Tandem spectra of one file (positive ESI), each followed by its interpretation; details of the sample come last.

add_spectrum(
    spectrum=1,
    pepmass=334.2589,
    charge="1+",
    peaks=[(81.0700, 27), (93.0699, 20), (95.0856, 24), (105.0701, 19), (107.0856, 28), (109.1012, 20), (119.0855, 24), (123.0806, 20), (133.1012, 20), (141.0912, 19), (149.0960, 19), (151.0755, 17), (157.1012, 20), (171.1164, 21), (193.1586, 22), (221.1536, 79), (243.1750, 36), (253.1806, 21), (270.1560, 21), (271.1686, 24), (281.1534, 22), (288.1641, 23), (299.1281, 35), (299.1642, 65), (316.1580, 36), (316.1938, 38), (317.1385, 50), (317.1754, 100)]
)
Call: Best ion formula, uncertain: C17H36NO5+. A better scan would help confirm this. RT 7.1 min.

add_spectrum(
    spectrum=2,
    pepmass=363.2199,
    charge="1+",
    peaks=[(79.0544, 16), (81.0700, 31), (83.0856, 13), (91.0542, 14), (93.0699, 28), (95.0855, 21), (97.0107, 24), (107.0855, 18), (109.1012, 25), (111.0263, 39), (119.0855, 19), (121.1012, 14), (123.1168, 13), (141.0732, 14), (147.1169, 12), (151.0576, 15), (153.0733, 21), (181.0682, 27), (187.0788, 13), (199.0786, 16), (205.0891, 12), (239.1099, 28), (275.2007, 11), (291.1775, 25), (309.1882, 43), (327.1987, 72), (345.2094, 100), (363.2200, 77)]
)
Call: Best ion formula, uncertain: C18H35O5S+. This spectrum alone may not be enough to confirm it. RT 7.2 min.
Peaks: 79.0544: C6H7+; 81.0700: C6H9+; 83.0856: C6H11+; 91.0542: C7H7+; 93.0699: C7H9+; 95.0855: C7H11+; 97.0107: C5H5S+; 107.0855: C8H11+; 109.1012: C8H13+; 111.0263: C6H7S+; 119.0855: C9H11+; 121.1012: C9H13+; 123.1168: C9H15+; 141.0732: C8H13S+; 147.1169: C11H15+; 151.0576: C9H11S+; 153.0733: C9H13S+; 181.0682: C10H13OS+; 187.0788: C9H15O2S+; 199.0786: C10H15O2S+; 205.0891: C9H17O3S+; 275.2007: C18H27O2+ (H8O3S lost); 291.1775: C18H27OS+ (H8O4 lost); 309.1882: C18H29O2S+ (3 H2O lost); 327.1987: C18H31O3S+ (2 H2O lost); 345.2094: C18H33O4S+ (H2O lost); 363.2200: C18H35O5S+ precursor

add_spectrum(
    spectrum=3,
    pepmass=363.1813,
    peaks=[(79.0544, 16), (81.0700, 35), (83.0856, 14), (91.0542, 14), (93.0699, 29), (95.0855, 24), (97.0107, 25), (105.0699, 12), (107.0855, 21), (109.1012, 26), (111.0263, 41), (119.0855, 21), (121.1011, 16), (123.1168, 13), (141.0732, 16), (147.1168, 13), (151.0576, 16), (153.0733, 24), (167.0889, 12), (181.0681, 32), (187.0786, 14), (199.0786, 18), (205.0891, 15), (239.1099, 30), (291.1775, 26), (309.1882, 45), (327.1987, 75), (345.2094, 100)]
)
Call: Best ion formula, uncertain: C20H27O6+. Much of the strong signal is not assigned to this ion. RT 7.2 min.

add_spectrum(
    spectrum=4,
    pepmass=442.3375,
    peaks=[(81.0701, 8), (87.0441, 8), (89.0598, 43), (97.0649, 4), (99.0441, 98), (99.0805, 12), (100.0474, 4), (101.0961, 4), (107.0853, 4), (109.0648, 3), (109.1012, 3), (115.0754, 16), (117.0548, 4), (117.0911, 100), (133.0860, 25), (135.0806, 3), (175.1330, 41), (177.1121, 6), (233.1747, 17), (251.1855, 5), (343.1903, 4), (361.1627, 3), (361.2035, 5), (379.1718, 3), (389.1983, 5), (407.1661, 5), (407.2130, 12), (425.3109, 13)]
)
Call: Tentatively PPG (7), CC(O)COC(C)COC(C)COC(C)COC(C)COC(C)COC(C)CO or a related isomer (C21H44O8, [M+NH4]+). RT 7.3 min.
Peaks: 81.0701: C6H9+; 87.0441: C4H7O2+; 89.0598: C4H9O2+; 97.0649: C6H9O+; 99.0441: C5H7O2+; 99.0805: C6H11O+; 101.0961: C6H13O+; 107.0853: C8H11+; 115.0754: C6H11O2+; 117.0911: C6H13O2+; 133.0860: C6H13O3+; 175.1330: C9H19O3+; 177.1121: C8H17O4+; 233.1747: C12H25O4+; 251.1855: C12H27O5+; 425.3109: C21H45O8+ (NH3 lost)

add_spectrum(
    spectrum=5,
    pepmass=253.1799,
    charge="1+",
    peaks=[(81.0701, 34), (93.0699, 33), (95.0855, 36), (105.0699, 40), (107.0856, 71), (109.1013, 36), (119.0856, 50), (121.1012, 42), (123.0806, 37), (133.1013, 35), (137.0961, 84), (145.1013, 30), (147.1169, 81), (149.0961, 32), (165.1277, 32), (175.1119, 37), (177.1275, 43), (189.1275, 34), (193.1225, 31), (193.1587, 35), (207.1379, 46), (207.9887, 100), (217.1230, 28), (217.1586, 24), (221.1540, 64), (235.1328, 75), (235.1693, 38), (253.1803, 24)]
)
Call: The ion is C15H25O3+. RT 7.4 min.
Peaks: 81.0701: C6H9+; 93.0699: C7H9+; 95.0855: C7H11+; 105.0699: C8H9+; 107.0856: C8H11+; 109.1013: C8H13+; 119.0856: C9H11+; 121.1012: C9H13+; 123.0806: C8H11O+; 133.1013: C10H13+; 137.0961: C9H13O+; 147.1169: C11H15+; 149.0961: C10H13O+; 165.1277: C11H17O+ (C4H8O2 lost); 175.1119: C12H15O+ (C3H10O2 lost); 177.1275: C12H17O+ (C3H8O2 lost); 189.1275: C13H17O+ (C2H8O2 lost); 193.1225: C12H17O2+ (C3H8O lost); 193.1587: C13H21O+ (C2H4O2 lost); 207.1379: C13H19O2+ (C2H6O lost); 217.1586: C15H21O+ (2 H2O lost); 221.1540: C14H21O2+ (CH4O lost); 235.1693: C15H23O2+ (H2O lost); 253.1803: C15H25O3+ precursor

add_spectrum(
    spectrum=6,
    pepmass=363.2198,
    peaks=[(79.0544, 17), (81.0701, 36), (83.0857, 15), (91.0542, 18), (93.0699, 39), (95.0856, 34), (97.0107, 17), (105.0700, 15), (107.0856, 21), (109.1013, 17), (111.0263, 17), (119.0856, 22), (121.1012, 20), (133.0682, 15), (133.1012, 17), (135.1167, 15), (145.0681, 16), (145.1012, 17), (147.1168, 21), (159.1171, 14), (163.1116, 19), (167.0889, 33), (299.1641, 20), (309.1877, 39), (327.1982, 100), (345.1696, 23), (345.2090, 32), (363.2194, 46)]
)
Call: Best ion formula, uncertain: C18H35O5S+. This spectrum alone may not be enough to confirm it. RT 7.5 min.
Peaks: 79.0544: C6H7+; 81.0701: C6H9+; 83.0857: C6H11+; 91.0542: C7H7+; 93.0699: C7H9+; 95.0856: C7H11+; 97.0107: C5H5S+; 105.0700: C8H9+; 107.0856: C8H11+; 109.1013: C8H13+; 111.0263: C6H7S+; 119.0856: C9H11+; 121.1012: C9H13+; 133.0682: C6H13OS+; 133.1012: C10H13+; 135.1167: C10H15+; 145.0681: C7H13OS+; 145.1012: C11H13+; 147.1168: C11H15+; 159.1171: C12H15+; 163.1116: C11H15O+; 167.0889: C10H15S+; 309.1877: C18H29O2S+ (3 H2O lost); 327.1982: C18H31O3S+ (2 H2O lost); 345.2090: C18H33O4S+ (H2O lost); 363.2194: C18H35O5S+ precursor

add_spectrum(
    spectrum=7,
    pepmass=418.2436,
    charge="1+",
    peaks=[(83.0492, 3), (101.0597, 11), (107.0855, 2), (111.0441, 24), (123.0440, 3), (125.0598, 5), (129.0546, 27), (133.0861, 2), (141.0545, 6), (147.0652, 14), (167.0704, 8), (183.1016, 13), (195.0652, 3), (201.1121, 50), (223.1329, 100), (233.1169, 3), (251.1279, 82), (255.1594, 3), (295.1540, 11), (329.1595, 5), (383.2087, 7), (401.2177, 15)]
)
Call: Tentatively (AA-BD)2 cylic, O=C1CCCCC(=O)OCCCCOC(=O)CCCCC(=O)OCCCCO1 or a related isomer (C20H32O8, [M+NH4]+). RT 7.5 min.
Peaks: 101.0597: C5H9O2+; 111.0441: C6H7O2+; 125.0598: C7H9O2+; 129.0546: C6H9O3+; 141.0545: C7H9O3+; 147.0652: C6H11O4+; 167.0704: C9H11O3+; 183.1016: C10H15O3+; 201.1121: C10H17O4+; 223.1329: C13H19O3+; 329.1595: C16H25O7+ (C4H11NO lost); 401.2177: C20H33O8+ (NH3 lost)
Structure candidates for C20H32O8 [M+NH4]+, most likely first: (AA-BD)2 cylic, O=C1CCCCC(=O)OCCCCOC(=O)CCCCC(=O)OCCCCO1: 0.10; something else: 0.90

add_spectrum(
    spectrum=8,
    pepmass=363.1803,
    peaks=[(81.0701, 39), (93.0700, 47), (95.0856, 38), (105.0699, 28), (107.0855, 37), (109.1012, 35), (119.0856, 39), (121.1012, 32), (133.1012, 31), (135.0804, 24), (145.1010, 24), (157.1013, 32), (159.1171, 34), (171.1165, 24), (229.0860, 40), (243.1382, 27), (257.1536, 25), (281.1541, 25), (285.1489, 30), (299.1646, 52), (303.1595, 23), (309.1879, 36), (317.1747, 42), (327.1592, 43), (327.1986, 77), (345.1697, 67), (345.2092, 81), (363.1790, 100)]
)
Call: Ion C20H27O6+, likely [M+H]+ of C20H26O6; structure open. RT 7.6 min.
Peaks: 81.0701: C6H9+; 93.0700: C7H9+; 95.0856: C7H11+; 105.0699: C8H9+; 107.0855: C8H11+; 109.1012: C8H13+; 119.0856: C9H11+; 121.1012: C9H13+; 133.1012: C10H13+; 135.0804: C9H11O+; 145.1010: C11H13+; 157.1013: C12H13+; 159.1171: C12H15+; 171.1165: C13H15+; 229.0860: C14H13O3+; 243.1382: C16H19O2+; 257.1536: C17H21O2+; 281.1541: C19H21O2+ (CH6O4 lost); 285.1489: C18H21O3+ (C2H6O3 lost); 299.1646: C19H23O3+ (CH2O2 + H2O lost); 303.1595: C18H23O4+ (C2H4O2 lost); 317.1747: C19H25O4+ (CH2O2 lost); 327.1592: C20H23O4+ (2 H2O lost); 345.1697: C20H25O5+ (H2O lost); 363.1790: C20H27O6+ precursor

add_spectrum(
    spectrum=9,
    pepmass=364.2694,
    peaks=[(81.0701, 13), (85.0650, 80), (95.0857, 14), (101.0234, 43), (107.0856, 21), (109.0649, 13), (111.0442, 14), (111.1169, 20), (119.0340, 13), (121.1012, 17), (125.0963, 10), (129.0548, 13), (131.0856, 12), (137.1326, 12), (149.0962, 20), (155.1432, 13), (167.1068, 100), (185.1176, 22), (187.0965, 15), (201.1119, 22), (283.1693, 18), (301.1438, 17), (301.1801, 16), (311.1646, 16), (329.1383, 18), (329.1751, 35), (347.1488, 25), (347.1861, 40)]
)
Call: Best ion formula, uncertain: C18H38NO6+. RT 7.6 min.
Peaks: 81.0701: C6H9+; 85.0650: C5H9O+; 95.0857: C7H11+; 101.0234: C4H5O3+; 107.0856: C8H11+; 109.0649: C7H9O+; 111.0442: C6H7O2+; 111.1169: C8H15+; 119.0340: C4H7O4+; 121.1012: C9H13+; 125.0963: C8H13O+; 129.0548: C6H9O3+; 131.0856: C10H11+; 137.1326: C10H17+; 149.0962: C10H13O+; 155.1432: C10H19O+; 167.1068: C10H15O2+; 185.1176: C10H17O3+; 187.0965: C9H15O4+
Structure candidates for C18H34O6 [M+NH4]+, most likely first: bis(2-ethoxyethyl) decanedioate, CCOCCOC(=O)CCCCCCCCC(=O)OCCOCC: 0.09; ditert-butyl decanediperoxoate, CC(C)(C)OOC(=O)CCCCCCCCC(=O)OOC(C)(C)C: 0.08; something else: 0.83

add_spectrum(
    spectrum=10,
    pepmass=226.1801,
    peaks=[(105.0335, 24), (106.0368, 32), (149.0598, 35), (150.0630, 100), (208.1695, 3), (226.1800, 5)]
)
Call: The ion is C13H24NO2+. A better scan would help confirm this. Much of the strong signal is not assigned to this ion. RT 7.6 min.

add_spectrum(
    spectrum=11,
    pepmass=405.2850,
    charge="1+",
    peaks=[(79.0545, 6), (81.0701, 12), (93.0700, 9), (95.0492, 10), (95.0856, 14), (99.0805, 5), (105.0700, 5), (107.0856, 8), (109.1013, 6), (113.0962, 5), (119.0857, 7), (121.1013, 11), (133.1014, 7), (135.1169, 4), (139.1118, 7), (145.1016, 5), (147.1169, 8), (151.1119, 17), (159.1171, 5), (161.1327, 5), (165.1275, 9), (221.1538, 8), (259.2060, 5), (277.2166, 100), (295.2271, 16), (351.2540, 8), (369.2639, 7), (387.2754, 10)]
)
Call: A weak lead: MG 18:1;O3, C21H40O7, [M+H]+. RT 7.7 min.
Peaks: 79.0545: C6H7+; 81.0701: C6H9+; 93.0700: C7H9+; 95.0492: C6H7O+; 95.0856: C7H11+; 99.0805: C6H11O+; 105.0700: C8H9+; 107.0856: C8H11+; 109.1013: C8H13+; 113.0962: C7H13O+; 119.0857: C9H11+; 121.1013: C9H13+; 133.1014: C10H13+; 135.1169: C10H15+; 139.1118: C9H15O+; 145.1016: C11H13+; 147.1169: C11H15+; 151.1119: C10H15O+; 159.1171: C12H15+; 161.1327: C12H17+; 165.1275: C11H17O+; 221.1538: C14H21O2+; 259.2060: C18H27O+; 277.2166: C18H29O2+; 295.2271: C18H31O3+; 351.2540: C21H35O4+ (3 H2O lost); 369.2639: C21H37O5+ (2 H2O lost); 387.2754: C21H39O6+ (H2O lost)

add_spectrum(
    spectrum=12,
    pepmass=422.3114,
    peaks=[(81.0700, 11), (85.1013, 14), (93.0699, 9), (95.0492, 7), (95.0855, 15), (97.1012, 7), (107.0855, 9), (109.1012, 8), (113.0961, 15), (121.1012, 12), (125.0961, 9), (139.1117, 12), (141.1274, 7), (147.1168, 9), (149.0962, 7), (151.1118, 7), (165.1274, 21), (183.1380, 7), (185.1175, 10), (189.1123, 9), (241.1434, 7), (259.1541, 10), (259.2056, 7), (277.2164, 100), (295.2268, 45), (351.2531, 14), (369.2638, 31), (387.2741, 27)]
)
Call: A weak lead: MG 18:1;O3, C21H40O7, [M+NH4]+. RT 7.7 min.
Peaks: 81.0700: C6H9+; 85.1013: C6H13+; 93.0699: C7H9+; 95.0492: C6H7O+; 95.0855: C7H11+; 97.1012: C7H13+; 107.0855: C8H11+; 109.1012: C8H13+; 113.0961: C7H13O+; 121.1012: C9H13+; 125.0961: C8H13O+; 139.1117: C9H15O+; 141.1274: C9H17O+; 147.1168: C11H15+; 149.0962: C10H13O+; 151.1118: C10H15O+; 165.1274: C11H17O+; 183.1380: C11H19O2+; 185.1175: C10H17O3+; 189.1123: C9H17O4+; 259.2056: C18H27O+; 277.2164: C18H29O2+; 295.2268: C18H31O3+; 351.2531: C21H35O4+ (H9NO3 lost); 369.2638: C21H37O5+ (2 H2O + NH3 lost); 387.2741: C21H39O6+ (H2O + NH3 lost)

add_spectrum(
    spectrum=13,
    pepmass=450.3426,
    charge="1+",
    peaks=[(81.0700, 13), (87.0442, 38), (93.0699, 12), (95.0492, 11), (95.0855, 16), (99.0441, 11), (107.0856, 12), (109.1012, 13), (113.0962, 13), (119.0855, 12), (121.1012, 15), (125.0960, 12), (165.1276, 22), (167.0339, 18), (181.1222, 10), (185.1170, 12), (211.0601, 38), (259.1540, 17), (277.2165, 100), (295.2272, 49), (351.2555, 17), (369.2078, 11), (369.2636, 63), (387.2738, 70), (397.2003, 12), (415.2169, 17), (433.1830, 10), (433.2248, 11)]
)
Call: Best ion formula, uncertain: C23H48NO7+. RT 7.7 min.
Peaks: 81.0700: C6H9+; 87.0442: C4H7O2+; 93.0699: C7H9+; 95.0492: C6H7O+; 95.0855: C7H11+; 99.0441: C5H7O2+; 107.0856: C8H11+; 109.1012: C8H13+; 113.0962: C7H13O+; 119.0855: C9H11+; 121.1012: C9H13+; 125.0960: C8H13O+; 165.1276: C11H17O+; 167.0339: C8H7O4+; 181.1222: C11H17O2+; 185.1170: C10H17O3+; 369.2636: C21H37O5+ (C2H11NO2 lost); 387.2738: C21H39O6+ (C2H9NO lost)

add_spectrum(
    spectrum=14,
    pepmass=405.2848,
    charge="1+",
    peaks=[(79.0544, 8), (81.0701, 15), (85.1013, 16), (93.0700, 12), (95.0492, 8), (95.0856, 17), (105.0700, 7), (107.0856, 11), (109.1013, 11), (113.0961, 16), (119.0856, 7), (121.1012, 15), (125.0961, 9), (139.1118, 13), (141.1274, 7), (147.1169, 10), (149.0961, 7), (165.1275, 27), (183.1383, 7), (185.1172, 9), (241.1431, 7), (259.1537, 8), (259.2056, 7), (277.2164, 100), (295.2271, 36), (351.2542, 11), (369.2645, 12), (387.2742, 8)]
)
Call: A weak lead: MG 18:1;O3, C21H40O7, [M+H]+. RT 7.8 min.
Peaks: 79.0544: C6H7+; 81.0701: C6H9+; 85.1013: C6H13+; 93.0700: C7H9+; 95.0492: C6H7O+; 95.0856: C7H11+; 105.0700: C8H9+; 107.0856: C8H11+; 109.1013: C8H13+; 113.0961: C7H13O+; 119.0856: C9H11+; 121.1012: C9H13+; 125.0961: C8H13O+; 139.1118: C9H15O+; 141.1274: C9H17O+; 147.1169: C11H15+; 149.0961: C10H13O+; 165.1275: C11H17O+; 183.1383: C11H19O2+; 185.1172: C10H17O3+; 259.1537: C13H23O5+; 259.2056: C18H27O+; 277.2164: C18H29O2+; 295.2271: C18H31O3+; 351.2542: C21H35O4+ (3 H2O lost); 369.2645: C21H37O5+ (2 H2O lost); 387.2742: C21H39O6+ (H2O lost)

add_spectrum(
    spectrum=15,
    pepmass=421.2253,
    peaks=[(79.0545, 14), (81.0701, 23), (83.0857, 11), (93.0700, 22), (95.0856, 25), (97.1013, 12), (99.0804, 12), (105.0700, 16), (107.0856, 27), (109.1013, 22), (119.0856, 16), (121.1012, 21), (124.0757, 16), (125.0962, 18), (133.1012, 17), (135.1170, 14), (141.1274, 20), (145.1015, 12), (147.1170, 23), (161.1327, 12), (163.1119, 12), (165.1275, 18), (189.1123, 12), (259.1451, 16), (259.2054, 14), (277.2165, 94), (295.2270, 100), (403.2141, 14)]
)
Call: Precursor loses H2O to 403.2141. Candidate ion formulas, none certain: C22H34N2O4P+ (100% of fragment height); C20H37O7S+ (92% of fragment height). Top candidate: [M+H]+ of C22H33N2O4P. Under C22H34N2O4P+: assigned ions: 403.2141 C22H32N2O3P+, 259.2054 C18H27O+, 165.1275 C11H17O+, 163.1119 C11H15O+, 161.1327 C12H17+, 147.1170 C11H15+, 145.1015 C11H13+, 141.1274 C9H17O+, 135.1170 C10H15+, 133.1012 C10H13+, 125.0962 C8H13O+, 124.0757 C7H10NO+, 121.1012 C9H13+, 119.0856 C9H11+, 109.1013 C8H13+, 107.0856 C8H11+, 105.0700 C8H9+, 99.0804 C6H11O+, 97.1013 C7H13+, 95.0856 C7H11+, 93.0700 C7H9+, 83.0857 C6H11+, 81.0701 C6H9+, 79.0545 C6H7+. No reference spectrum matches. RT 7.8 min.

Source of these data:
Source given for the study: environmental samples
Acquired on: Q Exactive
Study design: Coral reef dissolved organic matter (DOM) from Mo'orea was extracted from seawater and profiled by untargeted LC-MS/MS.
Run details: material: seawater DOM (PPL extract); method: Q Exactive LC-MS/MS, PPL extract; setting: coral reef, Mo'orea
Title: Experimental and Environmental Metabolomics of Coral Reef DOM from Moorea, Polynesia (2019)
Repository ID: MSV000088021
